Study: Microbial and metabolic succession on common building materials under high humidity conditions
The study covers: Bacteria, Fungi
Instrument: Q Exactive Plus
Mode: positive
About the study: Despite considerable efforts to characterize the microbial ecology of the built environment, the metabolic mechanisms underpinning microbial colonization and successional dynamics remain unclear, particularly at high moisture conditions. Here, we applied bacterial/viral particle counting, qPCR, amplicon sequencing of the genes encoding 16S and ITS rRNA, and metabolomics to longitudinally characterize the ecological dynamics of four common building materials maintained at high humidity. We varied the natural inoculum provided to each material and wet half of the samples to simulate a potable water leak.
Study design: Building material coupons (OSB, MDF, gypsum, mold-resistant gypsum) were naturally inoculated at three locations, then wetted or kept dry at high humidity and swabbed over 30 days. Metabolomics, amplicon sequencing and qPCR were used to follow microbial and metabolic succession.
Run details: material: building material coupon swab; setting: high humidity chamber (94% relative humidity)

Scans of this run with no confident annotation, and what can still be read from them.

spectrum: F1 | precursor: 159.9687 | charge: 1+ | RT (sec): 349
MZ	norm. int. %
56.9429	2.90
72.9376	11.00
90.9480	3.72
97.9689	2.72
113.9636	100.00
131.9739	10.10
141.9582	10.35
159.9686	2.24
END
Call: Reads as inorganic or metal-containing ion. Estimated probability 0.80.

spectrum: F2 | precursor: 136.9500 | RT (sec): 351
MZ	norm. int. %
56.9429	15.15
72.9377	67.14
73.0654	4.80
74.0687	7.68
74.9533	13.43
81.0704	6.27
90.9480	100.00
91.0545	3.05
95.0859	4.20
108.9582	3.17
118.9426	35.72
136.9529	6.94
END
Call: Reads as inorganic or metal-containing ion. Estimated probability 0.80.

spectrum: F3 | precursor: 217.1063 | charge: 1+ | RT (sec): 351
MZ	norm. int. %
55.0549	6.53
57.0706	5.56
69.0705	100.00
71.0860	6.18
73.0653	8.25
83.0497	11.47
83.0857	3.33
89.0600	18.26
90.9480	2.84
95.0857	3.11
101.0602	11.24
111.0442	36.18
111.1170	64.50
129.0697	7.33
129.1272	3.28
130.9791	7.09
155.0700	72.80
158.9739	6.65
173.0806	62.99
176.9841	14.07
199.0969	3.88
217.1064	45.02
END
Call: Ion C10H17O5+, likely [M+H]+ of C10H16O5; structure open. Estimated probability 0.88.
Possible structures (probability): Lactone G (AA-DEG), O=C1CCCCC(=O)OCCOCCO1 as [M+H]+ 0.30 | bis(2-hydroxyethyl) hexanedioate, O=C(CCCCC(=O)OCCO)OCCO as [M+H-H2O]+ 0.10 | 6-[2-(2-hydroxyethoxy)ethoxy]-6-oxohexanoic acid, O=C(O)CCCCC(=O)OCCOCCO as [M+H-H2O]+ 0.03 | other 0.57

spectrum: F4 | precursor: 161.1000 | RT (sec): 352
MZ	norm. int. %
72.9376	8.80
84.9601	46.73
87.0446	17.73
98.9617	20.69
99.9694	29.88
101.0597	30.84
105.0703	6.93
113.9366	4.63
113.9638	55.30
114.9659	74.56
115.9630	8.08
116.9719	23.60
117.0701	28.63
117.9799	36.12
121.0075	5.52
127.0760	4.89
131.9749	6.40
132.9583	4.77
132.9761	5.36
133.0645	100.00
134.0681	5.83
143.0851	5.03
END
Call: No annotation.

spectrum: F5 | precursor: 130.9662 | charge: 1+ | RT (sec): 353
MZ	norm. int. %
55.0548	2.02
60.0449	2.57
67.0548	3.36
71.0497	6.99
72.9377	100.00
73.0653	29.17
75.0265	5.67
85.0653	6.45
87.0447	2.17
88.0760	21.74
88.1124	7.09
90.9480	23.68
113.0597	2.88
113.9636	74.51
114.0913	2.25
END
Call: Likely iron adduct ion: FeC2H5NO2+. Estimated probability 0.97.

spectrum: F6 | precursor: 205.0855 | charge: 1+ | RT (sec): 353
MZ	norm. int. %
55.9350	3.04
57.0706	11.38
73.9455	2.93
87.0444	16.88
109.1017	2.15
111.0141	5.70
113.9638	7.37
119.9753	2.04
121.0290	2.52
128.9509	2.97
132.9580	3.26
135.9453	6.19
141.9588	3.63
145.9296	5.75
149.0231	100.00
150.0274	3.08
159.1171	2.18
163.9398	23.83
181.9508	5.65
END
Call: Losses from the precursor: C4H8 to 149.0231. Ion formula C12H13O3+; adduct and structure open. This scan alone may not settle the call. Estimated probability 0.98.
Possible structures for C12H14O4 [M+H-H2O]+ (probability): Monobutyl phthalate, CCCCOC(=O)c1ccccc1C(=O)O 0.15 | Diethyl phthalate, CCOC(=O)c1ccccc1C(=O)OCC 0.03 | other 0.82

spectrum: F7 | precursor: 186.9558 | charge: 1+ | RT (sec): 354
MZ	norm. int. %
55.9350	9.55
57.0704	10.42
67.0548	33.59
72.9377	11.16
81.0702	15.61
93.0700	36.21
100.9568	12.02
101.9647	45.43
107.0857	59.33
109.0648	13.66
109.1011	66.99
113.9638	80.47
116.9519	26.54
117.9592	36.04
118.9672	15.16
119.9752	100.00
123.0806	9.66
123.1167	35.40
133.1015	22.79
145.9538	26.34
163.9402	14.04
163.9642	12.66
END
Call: Reads as inorganic or metal-containing ion. Estimated probability 0.80.

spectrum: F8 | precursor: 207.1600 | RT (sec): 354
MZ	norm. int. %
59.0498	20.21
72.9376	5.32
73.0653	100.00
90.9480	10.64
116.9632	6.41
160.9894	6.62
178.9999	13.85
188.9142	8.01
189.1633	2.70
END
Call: Ion C10H23O4+, likely [M+H]+ of C10H22O4; structure open. This scan alone may not settle the call. Estimated probability 0.76.
Possible structures for C10H22O4 [M+H]+ (probability): COCC(C)OCC(C)OCC(C)O 0.30 | 2-[2-(2-methoxypropoxy)propoxy]propan-1-ol, COC(C)COC(C)COC(C)CO 0.06 | 1-[2-(2-methoxypropoxy)propoxy]propan-2-ol, COC(C)COC(C)COCC(C)O 0.03 | other 0.61

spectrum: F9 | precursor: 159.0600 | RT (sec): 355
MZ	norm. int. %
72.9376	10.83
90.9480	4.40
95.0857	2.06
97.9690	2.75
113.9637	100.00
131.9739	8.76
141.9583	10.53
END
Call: Reads as inorganic or metal-containing ion. Estimated probability 0.80.

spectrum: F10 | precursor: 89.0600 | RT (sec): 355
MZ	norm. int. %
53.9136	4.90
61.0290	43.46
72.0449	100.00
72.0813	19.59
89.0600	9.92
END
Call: Losses from the precursor: C2H4 to 61.0290. Ion formula C4H9O2+; adduct and structure open. This scan alone may not settle the call. Much of the strong signal is not assigned to this ion.

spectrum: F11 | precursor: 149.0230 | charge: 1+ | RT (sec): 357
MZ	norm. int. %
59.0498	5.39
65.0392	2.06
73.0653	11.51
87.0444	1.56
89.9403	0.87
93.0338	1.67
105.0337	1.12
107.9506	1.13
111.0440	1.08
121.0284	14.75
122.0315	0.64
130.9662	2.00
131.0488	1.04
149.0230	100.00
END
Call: Losses from the precursor: CO to 121.0284. Ion formula C8H5O3+; adduct and structure open.

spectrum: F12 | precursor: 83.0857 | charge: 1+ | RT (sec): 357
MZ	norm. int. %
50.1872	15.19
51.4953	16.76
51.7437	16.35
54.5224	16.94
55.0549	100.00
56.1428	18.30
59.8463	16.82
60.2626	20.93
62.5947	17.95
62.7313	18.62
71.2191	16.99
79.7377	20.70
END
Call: Losses from the precursor: C2H4 to 55.0549. Ion formula C6H11+; adduct and structure open. This scan alone may not settle the call.

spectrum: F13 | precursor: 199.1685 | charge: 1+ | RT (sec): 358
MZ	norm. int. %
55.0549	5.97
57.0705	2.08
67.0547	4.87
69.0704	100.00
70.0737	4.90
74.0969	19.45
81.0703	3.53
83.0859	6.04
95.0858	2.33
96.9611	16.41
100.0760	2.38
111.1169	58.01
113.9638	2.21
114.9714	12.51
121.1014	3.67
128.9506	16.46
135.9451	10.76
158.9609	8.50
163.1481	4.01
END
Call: Ion C12H23O2+, likely [M+H]+ of C12H22O2; structure open. Estimated probability 0.89.

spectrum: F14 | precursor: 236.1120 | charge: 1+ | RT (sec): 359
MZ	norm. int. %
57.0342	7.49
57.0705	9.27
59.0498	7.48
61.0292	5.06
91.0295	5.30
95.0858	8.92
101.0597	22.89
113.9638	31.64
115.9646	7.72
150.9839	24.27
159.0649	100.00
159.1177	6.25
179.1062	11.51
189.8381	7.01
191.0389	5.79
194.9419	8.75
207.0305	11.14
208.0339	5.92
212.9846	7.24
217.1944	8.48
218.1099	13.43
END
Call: Tentatively triacetin, CC(=O)OCC(COC(C)=O)OC(C)=O (C9H14O6, [M+NH4]+). Estimated probability 0.56.
Possible structures for C9H14O6 [M+NH4]+ (probability): triacetin, CC(=O)OCC(COC(C)=O)OC(C)=O 0.56 | 1,1-diacetyloxypropan-2-yl acetate, CC(=O)OC(C)C(OC(C)=O)OC(C)=O 0.08 | other 0.36

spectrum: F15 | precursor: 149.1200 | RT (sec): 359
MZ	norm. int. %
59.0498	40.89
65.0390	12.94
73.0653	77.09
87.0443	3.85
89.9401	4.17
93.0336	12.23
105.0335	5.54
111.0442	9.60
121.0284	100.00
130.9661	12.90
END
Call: Unknown.

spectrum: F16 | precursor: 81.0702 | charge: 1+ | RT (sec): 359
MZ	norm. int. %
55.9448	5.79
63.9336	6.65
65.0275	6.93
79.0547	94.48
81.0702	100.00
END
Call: Ion formula C6H9+; adduct and structure open. This scan alone may not settle the call.

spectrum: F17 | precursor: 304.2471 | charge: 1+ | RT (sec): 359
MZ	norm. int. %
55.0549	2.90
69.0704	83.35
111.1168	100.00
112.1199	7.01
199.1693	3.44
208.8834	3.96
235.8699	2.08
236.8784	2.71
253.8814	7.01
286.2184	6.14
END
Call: [M+NH4]+ of C16H30O4, probably 2,2,4-Trimethyl-1,3-pentadienol diisobutyrate, CC(C)C(=O)OCC(C)(C)C(OC(=O)C(C)C)C(C)C. Estimated probability 0.87.
Possible structures for C16H30O4 [M+NH4]+ (probability): 2,2,4-Trimethyl-1,3-pentadienol diisobutyrate, CC(C)C(=O)OCC(C)(C)C(OC(=O)C(C)C)C(C)C 0.87 | other 0.13

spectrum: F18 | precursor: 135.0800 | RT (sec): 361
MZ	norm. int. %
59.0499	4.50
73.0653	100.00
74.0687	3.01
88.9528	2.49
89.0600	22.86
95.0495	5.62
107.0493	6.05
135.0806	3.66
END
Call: Ion formula C9H11O+; adduct and structure open.

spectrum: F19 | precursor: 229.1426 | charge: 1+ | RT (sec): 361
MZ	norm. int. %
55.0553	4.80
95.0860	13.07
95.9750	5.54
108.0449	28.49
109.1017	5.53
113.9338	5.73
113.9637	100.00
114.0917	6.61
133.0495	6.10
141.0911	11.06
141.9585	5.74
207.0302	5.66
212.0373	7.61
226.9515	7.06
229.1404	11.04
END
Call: Best ion formula, uncertain: C12H21O4+. Another ion of the same compound would help confirm this. Much of the strong signal is not assigned to this ion.

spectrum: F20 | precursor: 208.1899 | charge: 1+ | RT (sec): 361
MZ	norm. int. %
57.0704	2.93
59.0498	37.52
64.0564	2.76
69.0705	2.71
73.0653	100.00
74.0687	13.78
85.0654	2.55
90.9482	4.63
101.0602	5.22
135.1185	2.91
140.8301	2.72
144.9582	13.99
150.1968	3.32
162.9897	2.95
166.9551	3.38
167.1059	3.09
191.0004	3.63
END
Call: Ion C10H26NO3+, likely [M+NH4]+ of C10H22O3; structure open. This scan alone may not settle the call. Estimated probability 0.78.

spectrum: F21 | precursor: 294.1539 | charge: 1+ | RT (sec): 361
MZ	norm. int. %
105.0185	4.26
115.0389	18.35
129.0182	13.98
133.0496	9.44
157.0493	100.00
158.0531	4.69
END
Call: [M+NH4]+ of C12H20O7, probably Triethyl citrate, CCOC(=O)CC(O)(CC(=O)OCC)C(=O)OCC. Estimated probability 0.88.
Possible structures for C12H20O7 [M+NH4]+ (probability): Triethyl citrate, CCOC(=O)CC(O)(CC(=O)OCC)C(=O)OCC 0.88 | other 0.12

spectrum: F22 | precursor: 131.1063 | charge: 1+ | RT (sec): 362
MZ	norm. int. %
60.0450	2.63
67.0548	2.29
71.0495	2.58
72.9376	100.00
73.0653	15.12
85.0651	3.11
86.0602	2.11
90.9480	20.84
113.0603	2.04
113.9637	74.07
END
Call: Ion C7H15O2+, likely [M+H]+ of C7H14O2; structure open. Much of the strong signal is not assigned to this ion.
